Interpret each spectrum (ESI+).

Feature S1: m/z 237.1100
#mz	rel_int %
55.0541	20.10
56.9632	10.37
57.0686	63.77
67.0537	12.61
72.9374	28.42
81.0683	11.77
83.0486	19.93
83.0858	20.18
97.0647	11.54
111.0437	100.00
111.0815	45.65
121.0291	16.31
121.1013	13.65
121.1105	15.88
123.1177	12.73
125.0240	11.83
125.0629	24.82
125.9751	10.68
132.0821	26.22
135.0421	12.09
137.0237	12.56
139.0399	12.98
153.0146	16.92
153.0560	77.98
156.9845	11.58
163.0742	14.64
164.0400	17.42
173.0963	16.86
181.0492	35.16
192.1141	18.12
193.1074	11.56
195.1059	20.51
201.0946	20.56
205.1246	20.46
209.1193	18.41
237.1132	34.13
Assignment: Ion formula C13H17O4+; adduct and structure open. RT = 9.6 min

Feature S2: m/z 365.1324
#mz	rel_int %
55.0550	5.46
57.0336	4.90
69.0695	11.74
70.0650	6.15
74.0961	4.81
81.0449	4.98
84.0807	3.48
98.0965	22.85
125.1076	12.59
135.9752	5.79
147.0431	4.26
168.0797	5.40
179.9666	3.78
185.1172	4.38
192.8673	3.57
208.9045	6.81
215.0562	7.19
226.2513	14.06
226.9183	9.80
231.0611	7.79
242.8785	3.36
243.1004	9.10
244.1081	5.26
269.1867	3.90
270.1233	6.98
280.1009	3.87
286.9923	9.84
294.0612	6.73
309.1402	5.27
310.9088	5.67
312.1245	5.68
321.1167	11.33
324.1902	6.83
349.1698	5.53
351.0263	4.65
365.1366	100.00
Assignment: Fragments with one fitting formula: 125.1076 C7H13N2+, 98.0965 C6H12N+, 84.0807 C5H10N+, 81.0449 C4H5N2+, 74.0961 C4H12N+, 70.0650 C4H8N+, 69.0695 C5H9+, 57.0336 C3H5O+, 55.0550 C4H7+. Possible markers: 84.0807 (lysine or pipecolate immonium), 70.0650 (proline immonium). RT = 9.6 min

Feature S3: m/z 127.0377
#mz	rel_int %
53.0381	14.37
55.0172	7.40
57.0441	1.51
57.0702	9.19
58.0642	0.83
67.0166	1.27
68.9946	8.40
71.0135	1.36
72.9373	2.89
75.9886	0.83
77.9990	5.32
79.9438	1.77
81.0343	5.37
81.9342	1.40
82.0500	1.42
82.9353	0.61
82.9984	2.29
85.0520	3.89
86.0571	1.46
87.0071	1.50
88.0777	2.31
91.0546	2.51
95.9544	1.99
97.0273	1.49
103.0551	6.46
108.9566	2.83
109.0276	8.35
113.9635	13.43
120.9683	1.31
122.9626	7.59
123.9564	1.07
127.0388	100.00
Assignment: Ion formula C6H7O3+; adduct and structure open. RT = 9.6 min

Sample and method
Sample origin: Streptomyces sp.
Study design: An endophytic Streptomyces strain from Citrus was cultured in two media and analysed by LC-MS for molecular networking. Culture broth (Meio) and mycelium (Micelio) extracts, some with XAD resin, were compared.
Run details: medium: GYM; material: culture broth; strain: CBMAI 2043; extract: XAD resin adsorption
Title: Endophytic Streptomyces sp. CBMAI 2043
Accession: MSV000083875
